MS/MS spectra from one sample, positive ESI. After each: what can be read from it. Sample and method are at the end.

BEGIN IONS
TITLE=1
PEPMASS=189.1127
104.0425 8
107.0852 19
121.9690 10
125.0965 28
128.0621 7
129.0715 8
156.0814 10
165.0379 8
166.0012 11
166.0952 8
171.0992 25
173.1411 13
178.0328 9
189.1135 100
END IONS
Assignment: Likely formula C9H16O4 ([M+H]+, ion C9H17O4+). Elutes at 2.9 min.

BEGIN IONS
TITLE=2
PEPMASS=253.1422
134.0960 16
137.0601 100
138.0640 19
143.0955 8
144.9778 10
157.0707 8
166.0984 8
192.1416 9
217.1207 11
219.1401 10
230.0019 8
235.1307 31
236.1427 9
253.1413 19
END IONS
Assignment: Likely formula C14H20O4 ([M+H]+, ion C14H21O4+). A better scan would help confirm this. Elutes at 3.7 min.
Assigned peaks: m/z 137.0601 C8H9O2+; m/z 217.1207 C14H17O2+; m/z 253.1413 precursor

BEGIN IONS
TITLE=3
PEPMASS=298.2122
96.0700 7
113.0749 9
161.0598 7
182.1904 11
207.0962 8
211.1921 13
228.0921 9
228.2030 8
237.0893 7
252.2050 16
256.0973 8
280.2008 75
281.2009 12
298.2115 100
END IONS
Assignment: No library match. Ranked ion formulas (unconfirmed): C15H28N3O3+, score 0.69. The first would be C15H27N3O3 as [M+H]+. Under C15H28N3O3+: fragment formulas: 280.2008 C15H26N3O2+, 182.1904 C12H24N+, 161.0598 C10H9O2+. Mass differences fit H2O to 280.2008, CH2O2 to 252.2050. Elutes at 3.4 min.

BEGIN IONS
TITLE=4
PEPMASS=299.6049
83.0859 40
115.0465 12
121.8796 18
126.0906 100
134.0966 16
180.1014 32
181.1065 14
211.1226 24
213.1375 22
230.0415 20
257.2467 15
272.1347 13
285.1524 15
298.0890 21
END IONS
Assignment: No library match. No confident formula. Low-mass fragments fit 83.0859 C6H11+. Elutes at 3.7 min.

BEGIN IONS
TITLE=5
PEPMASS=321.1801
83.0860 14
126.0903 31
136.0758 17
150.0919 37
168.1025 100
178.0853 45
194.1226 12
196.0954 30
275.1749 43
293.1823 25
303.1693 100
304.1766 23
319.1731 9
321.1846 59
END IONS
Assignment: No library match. Ranked ion formulas (unconfirmed): C17H25N2O4+, score 0.87. The first would be C17H24N2O4 as [M+H]+. Under C17H25N2O4+: assigned ions: 303.1693 C17H23N2O3+, 275.1749 C16H23N2O2+, 196.0954 C10H14NO3+, 178.0853 C10H12NO2+, 168.1025 C9H14NO2+, 150.0919 C9H12NO+, 136.0758 C8H10NO+, 126.0903 C7H12NO+, 83.0860 C6H11+. Mass differences fit H2O to 303.1693, CH2O2 to 275.1749. Elutes at 3.3 min.

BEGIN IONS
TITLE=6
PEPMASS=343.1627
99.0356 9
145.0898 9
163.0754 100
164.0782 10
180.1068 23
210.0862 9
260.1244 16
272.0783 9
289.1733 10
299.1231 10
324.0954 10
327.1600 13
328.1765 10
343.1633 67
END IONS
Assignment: Likely formula C19H22N2O4 ([M+H]+, ion C19H23N2O4+). A better scan would help confirm this. Elutes at 3.4 min.
Assigned peaks: m/z 163.0754 C10H11O2+; m/z 343.1633 precursor

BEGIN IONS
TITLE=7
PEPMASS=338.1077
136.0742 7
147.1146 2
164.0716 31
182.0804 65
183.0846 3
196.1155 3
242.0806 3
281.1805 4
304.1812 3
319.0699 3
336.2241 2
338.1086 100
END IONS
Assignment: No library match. Ranked ion formulas (unconfirmed): C16H20NO5S+, score 0.17. Elutes at 3.1 min.

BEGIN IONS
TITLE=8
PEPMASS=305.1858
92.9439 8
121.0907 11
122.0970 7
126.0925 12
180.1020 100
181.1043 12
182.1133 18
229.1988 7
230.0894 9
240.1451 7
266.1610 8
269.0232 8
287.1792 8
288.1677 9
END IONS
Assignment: Tentative composition C17H25N2O3+. Elutes at 3.7 min.
Assigned peaks: m/z 122.0970 C8H12N+; m/z 126.0925 C7H12NO+; m/z 180.1020 C10H14NO2+

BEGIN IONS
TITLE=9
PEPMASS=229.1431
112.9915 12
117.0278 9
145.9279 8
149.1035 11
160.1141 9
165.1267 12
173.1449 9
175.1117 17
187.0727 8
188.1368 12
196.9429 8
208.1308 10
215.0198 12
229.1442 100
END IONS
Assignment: Tentative composition C12H21O4+. Elutes at 3.7 min.

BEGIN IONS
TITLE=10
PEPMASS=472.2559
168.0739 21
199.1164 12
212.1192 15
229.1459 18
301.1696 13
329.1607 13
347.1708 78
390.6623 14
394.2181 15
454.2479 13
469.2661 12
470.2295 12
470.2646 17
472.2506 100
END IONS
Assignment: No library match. No confident formula. Mass differences fit H2O to 454.2479. Elutes at 3.2 min.

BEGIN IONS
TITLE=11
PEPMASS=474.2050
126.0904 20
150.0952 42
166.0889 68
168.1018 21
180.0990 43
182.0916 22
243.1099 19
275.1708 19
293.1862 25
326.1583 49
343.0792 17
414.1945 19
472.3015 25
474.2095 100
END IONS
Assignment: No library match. Ranked ion formulas (unconfirmed): C24H32N3O5S+, score 0.11. Elutes at 3.7 min.

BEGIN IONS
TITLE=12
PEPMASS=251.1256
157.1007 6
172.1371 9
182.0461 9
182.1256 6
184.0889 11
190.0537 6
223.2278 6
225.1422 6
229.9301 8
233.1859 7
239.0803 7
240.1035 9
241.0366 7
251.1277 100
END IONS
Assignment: Tentative composition C12H20NaO4+. This ion alone may not settle the call. Elutes at 3.7 min.

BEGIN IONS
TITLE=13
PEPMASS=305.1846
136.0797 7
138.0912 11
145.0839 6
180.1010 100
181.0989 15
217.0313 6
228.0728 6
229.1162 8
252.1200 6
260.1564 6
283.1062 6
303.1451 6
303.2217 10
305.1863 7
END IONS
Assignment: Tentative composition C17H25N2O3+. A better scan would help confirm this. Elutes at 3.0 min.
Assigned peaks: m/z 138.0912 C8H12NO+; m/z 180.1010 C10H14NO2+; m/z 305.1863 precursor

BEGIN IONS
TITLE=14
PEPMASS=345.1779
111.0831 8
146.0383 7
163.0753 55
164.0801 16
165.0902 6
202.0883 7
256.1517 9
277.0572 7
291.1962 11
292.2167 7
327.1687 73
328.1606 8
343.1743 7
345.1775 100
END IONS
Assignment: Tentative composition C17H26N2NaO4+. This ion alone may not settle the call. Elutes at 3.1 min.
Assigned peaks: m/z 163.0753 C10H11O2+; m/z 165.0902 C10H13O2+; m/z 256.1517 C11H23NNaO4+; m/z 327.1687 C17H24N2NaO3+

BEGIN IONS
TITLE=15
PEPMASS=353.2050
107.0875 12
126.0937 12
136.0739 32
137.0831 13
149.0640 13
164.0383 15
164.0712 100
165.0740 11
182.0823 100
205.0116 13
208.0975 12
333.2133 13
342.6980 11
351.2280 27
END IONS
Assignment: Tentative composition C18H29N2O5+. A better scan would help confirm this. Elutes at 3.4 min.
Assigned peaks: m/z 164.0712 C9H10NO2+; m/z 182.0823 C9H12NO3+; m/z 208.0975 C11H14NO3+

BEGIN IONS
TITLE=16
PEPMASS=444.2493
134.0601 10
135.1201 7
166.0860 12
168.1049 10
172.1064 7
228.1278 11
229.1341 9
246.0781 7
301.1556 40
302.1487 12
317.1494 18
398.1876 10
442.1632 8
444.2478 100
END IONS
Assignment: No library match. No confident formula. Elutes at 3.1 min.

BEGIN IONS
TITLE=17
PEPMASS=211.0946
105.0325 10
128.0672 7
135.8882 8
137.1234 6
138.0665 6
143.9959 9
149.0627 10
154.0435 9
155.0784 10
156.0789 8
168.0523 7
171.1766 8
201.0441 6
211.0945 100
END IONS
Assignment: Ion formula C9H16NaO4+; adduct and structure open. This ion alone may not settle the call. Elutes at 2.9 min.

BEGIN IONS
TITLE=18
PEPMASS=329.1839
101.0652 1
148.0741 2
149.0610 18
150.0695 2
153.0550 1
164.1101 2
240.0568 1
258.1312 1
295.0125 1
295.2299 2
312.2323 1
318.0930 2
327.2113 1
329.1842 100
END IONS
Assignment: Tentative composition C19H25N2O3+. A better scan would help confirm this. Elutes at 3.8 min.
Assigned peaks: m/z 149.0610 C9H9O2+; m/z 153.0550 C8H9O3+; m/z 329.1842 precursor

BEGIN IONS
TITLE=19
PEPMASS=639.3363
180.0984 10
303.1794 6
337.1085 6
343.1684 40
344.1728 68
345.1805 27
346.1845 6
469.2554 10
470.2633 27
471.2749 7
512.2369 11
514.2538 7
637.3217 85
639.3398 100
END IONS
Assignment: Tentative composition C34H47N4O8+. A better scan would help confirm this. Elutes at 3.3 min.
Assigned peaks: m/z 180.0984 C5H14N3O4+; m/z 343.1684 C24H23O2+; m/z 345.1805 C19H25N2O4+; m/z 470.2633 C26H36N3O5+; m/z 512.2369 C27H34N3O7+; m/z 514.2538 C27H36N3O7+; m/z 639.3398 precursor

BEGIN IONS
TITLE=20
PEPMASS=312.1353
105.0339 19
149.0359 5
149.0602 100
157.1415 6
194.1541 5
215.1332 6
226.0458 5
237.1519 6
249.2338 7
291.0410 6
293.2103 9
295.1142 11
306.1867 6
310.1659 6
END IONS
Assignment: Tentative composition C17H18N3O3+. Elutes at 3.4 min.
Assigned peaks: m/z 105.0339 C7H5O+; m/z 149.0359 C7H5N2O2+; m/z 149.0602 C9H9O2+

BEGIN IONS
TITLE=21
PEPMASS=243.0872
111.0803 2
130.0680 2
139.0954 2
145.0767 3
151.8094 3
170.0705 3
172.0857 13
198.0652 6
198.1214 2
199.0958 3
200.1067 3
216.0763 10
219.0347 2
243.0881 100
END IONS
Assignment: Tentatively lumichrome, Cc1cc2nc3[nH]c(=O)[nH]c(=O)c3nc2cc1C (C12H10N4O2, [M+H]+). Elutes at 2.9 min.

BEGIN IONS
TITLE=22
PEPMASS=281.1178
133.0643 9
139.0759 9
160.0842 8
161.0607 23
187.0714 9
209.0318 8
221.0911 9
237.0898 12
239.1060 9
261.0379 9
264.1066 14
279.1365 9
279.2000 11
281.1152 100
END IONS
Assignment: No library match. No confident formula. Mass differences fit C2H2O to 239.1060. Elutes at 2.9 min.

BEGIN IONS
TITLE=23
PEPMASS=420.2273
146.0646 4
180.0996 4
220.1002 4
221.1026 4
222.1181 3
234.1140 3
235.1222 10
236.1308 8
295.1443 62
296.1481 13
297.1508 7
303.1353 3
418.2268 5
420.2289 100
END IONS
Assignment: Tentative composition C25H30N3O3+. Elutes at 3.5 min.
Assigned peaks: m/z 234.1140 C13H16NO3+; m/z 235.1222 C16H15N2+; m/z 295.1443 C18H19N2O2+

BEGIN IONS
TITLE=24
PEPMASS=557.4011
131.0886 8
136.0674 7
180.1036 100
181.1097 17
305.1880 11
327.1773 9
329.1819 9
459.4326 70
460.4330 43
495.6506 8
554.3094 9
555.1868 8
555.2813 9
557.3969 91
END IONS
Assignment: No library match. No confident formula. Elutes at 3.8 min.

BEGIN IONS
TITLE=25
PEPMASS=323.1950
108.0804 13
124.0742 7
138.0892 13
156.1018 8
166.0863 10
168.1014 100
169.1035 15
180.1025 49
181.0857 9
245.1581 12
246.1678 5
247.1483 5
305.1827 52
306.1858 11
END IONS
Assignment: Tentative composition C17H27N2O4+. Elutes at 3.1 min.
Assigned peaks: m/z 108.0804 C7H10N+; m/z 156.1018 C8H14NO2+; m/z 166.0863 C9H12NO2+; m/z 168.1014 C9H14NO2+; m/z 180.1025 C10H14NO2+; m/z 181.0857 C10H13O3+

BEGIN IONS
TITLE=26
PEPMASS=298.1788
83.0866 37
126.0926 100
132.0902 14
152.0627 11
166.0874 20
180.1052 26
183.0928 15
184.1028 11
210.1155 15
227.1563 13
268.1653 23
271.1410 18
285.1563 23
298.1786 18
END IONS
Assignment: Tentative composition C19H24NO2+. A better scan would help confirm this. Elutes at 3.6 min.

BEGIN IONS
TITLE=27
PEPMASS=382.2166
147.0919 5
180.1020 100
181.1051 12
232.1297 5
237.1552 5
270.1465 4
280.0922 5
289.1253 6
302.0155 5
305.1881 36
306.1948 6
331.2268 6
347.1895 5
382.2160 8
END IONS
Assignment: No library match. Ranked ion formulas (unconfirmed): C19H32N3O3S+, score 0.10. Elutes at 3.1 min.

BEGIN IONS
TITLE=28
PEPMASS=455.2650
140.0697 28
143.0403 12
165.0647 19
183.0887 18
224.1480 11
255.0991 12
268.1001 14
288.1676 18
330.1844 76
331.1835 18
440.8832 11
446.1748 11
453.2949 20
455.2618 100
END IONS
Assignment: Tentative composition C25H35N4O4+. A better scan would help confirm this. Elutes at 3.4 min.
Assigned peaks: m/z 165.0647 C8H9N2O2+; m/z 183.0887 C7H11N4O2+; m/z 330.1844 C23H24NO+; m/z 455.2618 precursor

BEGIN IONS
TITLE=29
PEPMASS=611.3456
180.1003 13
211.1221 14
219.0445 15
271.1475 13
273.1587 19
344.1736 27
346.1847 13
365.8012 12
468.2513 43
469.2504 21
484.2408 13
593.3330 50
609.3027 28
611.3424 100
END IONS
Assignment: Likely formula C33H46N4O7 ([M+H]+, ion C33H47N4O7+). Class: Tetrapyrroles and derivatives. A better scan would help confirm this. Elutes at 3.4 min.
Assigned peaks: m/z 211.1221 C14H15N2+; m/z 271.1475 C21H19+; m/z 273.1587 C16H21N2O2+; m/z 346.1847 C16H28NO7+; m/z 469.2504 C30H33N2O3+; m/z 484.2408 C26H34N3O6+; m/z 593.3330 C33H45N4O6+; m/z 611.3424 precursor

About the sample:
Sample origin: Homo sapiens
MS platform: impact
Time: day 18
Extract: ethanol-water (9:1)
Clinical group: healthy
Material: feces
Method: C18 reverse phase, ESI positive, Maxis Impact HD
Study: Malawi Legume Study
Keywords: Stool, metabolomics
MassIVE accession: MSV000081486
